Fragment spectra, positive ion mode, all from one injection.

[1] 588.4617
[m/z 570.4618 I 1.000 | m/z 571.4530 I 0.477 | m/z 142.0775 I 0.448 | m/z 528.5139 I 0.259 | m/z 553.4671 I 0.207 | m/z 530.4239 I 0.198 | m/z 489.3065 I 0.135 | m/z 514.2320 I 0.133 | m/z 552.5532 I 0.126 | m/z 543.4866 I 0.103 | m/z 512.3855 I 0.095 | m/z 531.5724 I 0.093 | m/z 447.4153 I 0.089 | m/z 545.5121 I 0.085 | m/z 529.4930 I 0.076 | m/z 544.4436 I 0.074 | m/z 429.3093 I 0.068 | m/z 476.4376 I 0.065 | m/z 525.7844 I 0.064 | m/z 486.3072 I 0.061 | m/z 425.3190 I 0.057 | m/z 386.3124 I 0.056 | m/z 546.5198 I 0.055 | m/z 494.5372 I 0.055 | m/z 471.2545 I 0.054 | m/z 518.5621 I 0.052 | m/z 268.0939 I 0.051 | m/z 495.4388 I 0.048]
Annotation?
Ion formula probably C36H62NO5+. This scan alone may not settle the call. Elutes at 4632 s.

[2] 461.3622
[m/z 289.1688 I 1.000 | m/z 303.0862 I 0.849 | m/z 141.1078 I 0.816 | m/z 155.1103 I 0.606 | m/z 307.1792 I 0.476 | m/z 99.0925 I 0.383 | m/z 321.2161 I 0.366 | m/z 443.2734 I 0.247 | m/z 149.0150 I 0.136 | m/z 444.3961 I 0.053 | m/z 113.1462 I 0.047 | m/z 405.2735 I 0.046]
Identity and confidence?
Composition C29H49O4+; not identified further. This scan alone may not settle the call. Much of the strong signal is not assigned to this ion. Elutes at 4636 s.

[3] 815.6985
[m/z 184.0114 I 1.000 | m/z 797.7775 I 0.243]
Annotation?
Ion formula probably C47H96N2O6P+. Elutes at 4637 s.

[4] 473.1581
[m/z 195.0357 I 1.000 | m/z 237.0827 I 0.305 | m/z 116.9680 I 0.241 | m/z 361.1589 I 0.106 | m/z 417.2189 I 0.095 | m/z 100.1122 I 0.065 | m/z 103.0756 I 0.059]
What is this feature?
By mass alone: 103.0756 C5H11O2+, 100.1122 C6H14N+. Elutes at 4637 s.

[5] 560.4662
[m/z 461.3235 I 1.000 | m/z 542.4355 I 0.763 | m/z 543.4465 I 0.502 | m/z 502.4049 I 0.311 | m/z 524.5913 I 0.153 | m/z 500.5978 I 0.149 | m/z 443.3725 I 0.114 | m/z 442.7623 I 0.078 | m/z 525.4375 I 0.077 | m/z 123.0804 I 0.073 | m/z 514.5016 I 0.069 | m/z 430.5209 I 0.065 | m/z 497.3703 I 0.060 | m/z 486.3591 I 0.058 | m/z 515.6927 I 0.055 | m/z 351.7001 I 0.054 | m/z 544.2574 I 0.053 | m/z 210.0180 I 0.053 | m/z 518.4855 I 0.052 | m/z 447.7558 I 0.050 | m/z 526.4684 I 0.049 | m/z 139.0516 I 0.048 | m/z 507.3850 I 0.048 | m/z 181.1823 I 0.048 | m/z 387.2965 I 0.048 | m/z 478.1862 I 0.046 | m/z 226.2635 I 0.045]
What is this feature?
Ion formula probably C35H62NO4+. Elutes at 4639 s.

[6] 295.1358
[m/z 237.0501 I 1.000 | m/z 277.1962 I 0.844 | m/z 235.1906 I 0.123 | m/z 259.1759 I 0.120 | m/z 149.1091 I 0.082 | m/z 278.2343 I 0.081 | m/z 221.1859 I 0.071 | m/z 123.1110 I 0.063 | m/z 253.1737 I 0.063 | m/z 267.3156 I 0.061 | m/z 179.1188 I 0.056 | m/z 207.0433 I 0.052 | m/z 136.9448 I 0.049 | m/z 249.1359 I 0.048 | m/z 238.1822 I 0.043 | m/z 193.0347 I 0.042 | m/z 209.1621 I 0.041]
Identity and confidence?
Likely siloxane background ion. This scan alone may not settle the call. Elutes at 4643 s.

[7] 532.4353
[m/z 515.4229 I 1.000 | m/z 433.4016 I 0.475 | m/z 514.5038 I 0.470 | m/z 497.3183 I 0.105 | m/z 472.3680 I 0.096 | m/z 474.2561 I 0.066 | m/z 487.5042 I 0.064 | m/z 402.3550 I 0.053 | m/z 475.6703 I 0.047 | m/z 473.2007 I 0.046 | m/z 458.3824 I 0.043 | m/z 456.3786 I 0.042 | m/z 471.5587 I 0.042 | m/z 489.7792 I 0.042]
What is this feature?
Ion formula probably C33H58NO4+. This scan alone may not settle the call. Much of the strong signal is not assigned to this ion. Elutes at 4644 s.

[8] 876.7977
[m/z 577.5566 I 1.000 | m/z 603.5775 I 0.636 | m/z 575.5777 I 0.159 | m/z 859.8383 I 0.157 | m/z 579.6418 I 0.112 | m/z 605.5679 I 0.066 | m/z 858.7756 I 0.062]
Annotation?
Ion formula probably C55H106NO6+. Elutes at 4657 s.
Peak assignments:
- 579.6418 C40H83O+
- 577.5566 C38H73O3+
- 575.5777 C39H75O2+

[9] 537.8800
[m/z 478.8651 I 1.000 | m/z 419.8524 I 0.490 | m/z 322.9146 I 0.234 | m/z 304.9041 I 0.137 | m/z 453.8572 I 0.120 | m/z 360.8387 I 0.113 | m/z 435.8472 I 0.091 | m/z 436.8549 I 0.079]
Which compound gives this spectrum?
Likely inorganic or metal-containing ion. Elutes at 4662 s.

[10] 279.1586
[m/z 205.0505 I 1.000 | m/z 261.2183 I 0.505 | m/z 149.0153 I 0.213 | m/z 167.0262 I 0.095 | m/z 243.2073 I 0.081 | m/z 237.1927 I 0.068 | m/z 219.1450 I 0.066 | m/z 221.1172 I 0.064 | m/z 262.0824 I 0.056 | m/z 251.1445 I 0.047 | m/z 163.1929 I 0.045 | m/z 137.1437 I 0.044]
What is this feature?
Composition C16H23O4+; not identified further. This scan alone may not settle the call. Much of the strong signal is not assigned to this ion. Elutes at 4664 s.

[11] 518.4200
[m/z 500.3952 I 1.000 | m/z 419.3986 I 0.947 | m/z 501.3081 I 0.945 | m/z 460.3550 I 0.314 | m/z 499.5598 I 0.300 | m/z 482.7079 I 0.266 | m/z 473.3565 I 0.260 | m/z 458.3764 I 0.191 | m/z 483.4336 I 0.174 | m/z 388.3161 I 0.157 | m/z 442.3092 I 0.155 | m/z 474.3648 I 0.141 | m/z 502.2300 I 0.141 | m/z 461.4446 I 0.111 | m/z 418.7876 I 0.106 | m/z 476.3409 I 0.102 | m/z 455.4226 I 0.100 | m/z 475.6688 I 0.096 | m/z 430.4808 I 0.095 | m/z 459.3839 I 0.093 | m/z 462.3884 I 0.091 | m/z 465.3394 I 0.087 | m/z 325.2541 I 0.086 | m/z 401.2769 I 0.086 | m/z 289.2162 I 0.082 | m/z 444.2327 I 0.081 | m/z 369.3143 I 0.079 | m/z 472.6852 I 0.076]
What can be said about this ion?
Ion formula probably C32H56NO4+. This scan alone may not settle the call. Elutes at 4667 s.

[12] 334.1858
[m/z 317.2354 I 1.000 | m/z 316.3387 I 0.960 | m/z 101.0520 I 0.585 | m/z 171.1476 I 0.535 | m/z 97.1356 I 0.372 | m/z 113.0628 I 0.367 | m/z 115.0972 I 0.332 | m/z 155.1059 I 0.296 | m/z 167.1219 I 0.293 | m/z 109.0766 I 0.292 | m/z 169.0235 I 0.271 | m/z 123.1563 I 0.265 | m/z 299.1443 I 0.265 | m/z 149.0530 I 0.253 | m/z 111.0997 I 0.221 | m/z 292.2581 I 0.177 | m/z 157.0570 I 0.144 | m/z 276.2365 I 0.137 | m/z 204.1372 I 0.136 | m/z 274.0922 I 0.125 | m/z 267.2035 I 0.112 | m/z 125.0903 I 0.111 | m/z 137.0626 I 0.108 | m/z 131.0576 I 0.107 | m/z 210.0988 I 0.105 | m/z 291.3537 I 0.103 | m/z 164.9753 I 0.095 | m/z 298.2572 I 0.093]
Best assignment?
By mass alone: 115.0972 C4H11N4+, 109.0766 C6H9N2+. Elutes at 4671 s.

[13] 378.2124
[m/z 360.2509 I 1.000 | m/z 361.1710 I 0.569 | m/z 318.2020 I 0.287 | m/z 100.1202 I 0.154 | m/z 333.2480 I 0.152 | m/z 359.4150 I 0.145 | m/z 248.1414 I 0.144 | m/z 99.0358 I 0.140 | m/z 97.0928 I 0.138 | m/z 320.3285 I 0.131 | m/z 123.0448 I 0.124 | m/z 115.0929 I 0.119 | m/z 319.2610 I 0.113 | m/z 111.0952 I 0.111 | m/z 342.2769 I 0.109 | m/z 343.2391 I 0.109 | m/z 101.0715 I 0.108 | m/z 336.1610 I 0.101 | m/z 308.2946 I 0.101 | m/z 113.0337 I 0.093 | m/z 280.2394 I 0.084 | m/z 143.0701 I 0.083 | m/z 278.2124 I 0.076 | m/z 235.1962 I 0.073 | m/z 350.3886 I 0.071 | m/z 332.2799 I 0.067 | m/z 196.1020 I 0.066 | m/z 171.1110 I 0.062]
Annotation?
By mass alone: 143.0701 C7H11O3+, 101.0715 C4H9N2O+. Elutes at 4672 s.

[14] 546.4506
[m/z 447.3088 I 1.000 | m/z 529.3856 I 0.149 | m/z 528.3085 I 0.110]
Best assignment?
Ion formula probably C34H60NO4+. This scan alone may not settle the call. Much of the strong signal is not assigned to this ion. Elutes at 4685 s.

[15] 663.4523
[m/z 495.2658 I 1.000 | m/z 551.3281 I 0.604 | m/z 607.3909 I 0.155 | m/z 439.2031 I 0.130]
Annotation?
[M+H]+ of C42H63O4P, probably Tris(2,4-di-tert-butylphenyl)phosphate, CC(C)(C)c1ccc(OP(=O)(Oc2ccc(C(C)(C)C)cc2C(C)(C)C)Oc2ccc(C(C)(C)C)cc2C(C)(C)C)c(C(C)(C)C)c1. Likely class: Organic phosphoric acids and derivatives. Elutes at 4689 s.
Peak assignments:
- 607.3909 C38H56O4P+
- 551.3281 C34H48O4P+
- 495.2658 C30H40O4P+
- 439.2031 C26H32O4P+
Structure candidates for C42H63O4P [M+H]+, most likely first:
- Tris(2,4-di-tert-butylphenyl)phosphate, CC(C)(C)c1ccc(OP(=O)(Oc2ccc(C(C)(C)C)cc2C(C)(C)C)Oc2ccc(C(C)(C)C)cc2C(C)(C)C)c(C(C)(C)C)c1 (0.80)
- tris(3,5-ditert-butylphenyl) phosphate, CC(C)(C)c1cc(OP(=O)(Oc2cc(C(C)(C)C)cc(C(C)(C)C)c2)Oc2cc(C(C)(C)C)cc(C(C)(C)C)c2)cc(C(C)(C)C)c1 (0.04)
- other (0.16)

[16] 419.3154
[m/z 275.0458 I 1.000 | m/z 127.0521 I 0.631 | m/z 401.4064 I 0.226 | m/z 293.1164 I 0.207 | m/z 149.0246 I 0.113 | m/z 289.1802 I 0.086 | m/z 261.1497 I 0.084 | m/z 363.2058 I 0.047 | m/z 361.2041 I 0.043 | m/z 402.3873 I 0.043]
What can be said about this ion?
Ion formula probably C26H43O4+. This scan alone may not settle the call. Much of the strong signal is not assigned to this ion. Elutes at 4692 s.

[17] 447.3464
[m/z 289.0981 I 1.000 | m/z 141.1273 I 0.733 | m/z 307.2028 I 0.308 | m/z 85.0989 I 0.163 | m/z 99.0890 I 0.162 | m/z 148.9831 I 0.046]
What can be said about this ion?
Ion formula probably C28H47O4+. Much of the strong signal is not assigned to this ion. Elutes at 4695 s.

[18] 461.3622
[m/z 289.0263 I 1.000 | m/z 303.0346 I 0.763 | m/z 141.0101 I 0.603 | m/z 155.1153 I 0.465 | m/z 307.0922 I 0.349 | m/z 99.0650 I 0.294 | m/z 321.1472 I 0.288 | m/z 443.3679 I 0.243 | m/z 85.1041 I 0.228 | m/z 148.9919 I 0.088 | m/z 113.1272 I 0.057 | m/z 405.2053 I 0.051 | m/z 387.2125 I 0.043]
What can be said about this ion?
Composition C29H49O4+; not identified further. This scan alone may not settle the call. Much of the strong signal is not assigned to this ion. Elutes at 4696 s.

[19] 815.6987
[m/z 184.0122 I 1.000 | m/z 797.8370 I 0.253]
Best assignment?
Ion formula probably C47H96N2O6P+. This scan alone may not settle the call. Elutes at 4697 s.

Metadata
Organism or sample type: Mus musculus
Acquired on: LTQ Orbitrap Velos
Preparation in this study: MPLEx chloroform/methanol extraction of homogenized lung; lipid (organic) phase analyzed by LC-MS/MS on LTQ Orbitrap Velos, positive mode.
Time: 2 days
Material: lung
Method: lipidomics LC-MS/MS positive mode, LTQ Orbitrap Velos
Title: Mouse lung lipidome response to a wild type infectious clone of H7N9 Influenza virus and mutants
